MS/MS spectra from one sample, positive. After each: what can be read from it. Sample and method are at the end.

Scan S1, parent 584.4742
large, 40-100%	133.0861 [C6H13O3+], 89.0599 [C4H9O2+]
medium, 10-40%	567.4470 [C30H63O9+ loss of NH3], 177.1122 [C8H17O4+], 85.1015 [C6H13+]
small, 0-10%	543.1422, 371.2277 [C16H35O9+], 285.2792 [C18H37O2+], 97.1013 [C7H13+], 87.0441 [C4H7O2+]
Call: [M+NH4]+ of C30H62O9; a weak lead is CCCCCCCCCCCCCCOCCOCCOCCOCCOCCOCCOCCOCCO or something close to it. Estimated probability 0.53. Retention 787 s.
Ranked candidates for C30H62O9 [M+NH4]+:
- CCCCCCCCCCCCCCOCCOCCOCCOCCOCCOCCOCCOCCO, p=38%
- none of these, p=62%

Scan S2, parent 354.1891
large, 40-100%	354.1891 [C16H29NNaO6+ (precursor)]
medium, 10-40%	267.1207 [C12H20NaO5+ loss of C4H9NO]
small, 0-10%	337.2012, 336.2686, 319.1907, 309.1311 [C14H22NaO6+ loss of C2H7N], 298.1268 [C12H21NNaO6+ loss of C4H8], 253.0689 [C10H14NaO6+], 238.1053 [C10H17NNaO4+], 178.0478 [C7H9NNaO3+]
Call: C16H29NNaO6+; most likely C16H29NO6 as [M+Na]+. No structure assigned. Estimated probability 0.89. Retention 549 s.

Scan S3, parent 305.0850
large, 40-100%	305.0844 [C10H18NaO9+ (precursor)]
medium, 10-40%	129.0183 [C5H5O4+]
small, 0-10%	287.1388, 287.0753, 273.0584 [C9H14NaO8+ loss of CH4O], 187.0580 [C6H12NaO5+], 185.0810 [C9H13O4+], 173.0422 [C5H10NaO5+], 82.9451, 80.9481
Call: C10H18NaO9+; most likely C10H18O9 as [M+Na]+. No structure assigned. Another ion of the same compound would help confirm this. Estimated probability 0.78. Retention 47 s.

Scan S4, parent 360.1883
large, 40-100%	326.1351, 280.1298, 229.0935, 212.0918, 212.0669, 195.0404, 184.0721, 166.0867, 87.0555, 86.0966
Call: By mass alone: 166.0867 C9H12NO2+, 87.0555 C3H7N2O+, 86.0966 C5H12N+. Formula: undetermined. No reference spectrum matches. Retention 96 s.

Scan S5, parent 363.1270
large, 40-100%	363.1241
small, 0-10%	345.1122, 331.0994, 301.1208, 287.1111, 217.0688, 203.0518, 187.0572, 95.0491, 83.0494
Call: Losses from the precursor: C6H10O4 to 217.0688. By mass alone: 95.0491 C6H7O+, 83.0494 C5H7O+. Formula: undetermined. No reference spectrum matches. Retention 55 s.

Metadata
Source given for the study: environmental samples
Instrument: Q Exactive
Preparation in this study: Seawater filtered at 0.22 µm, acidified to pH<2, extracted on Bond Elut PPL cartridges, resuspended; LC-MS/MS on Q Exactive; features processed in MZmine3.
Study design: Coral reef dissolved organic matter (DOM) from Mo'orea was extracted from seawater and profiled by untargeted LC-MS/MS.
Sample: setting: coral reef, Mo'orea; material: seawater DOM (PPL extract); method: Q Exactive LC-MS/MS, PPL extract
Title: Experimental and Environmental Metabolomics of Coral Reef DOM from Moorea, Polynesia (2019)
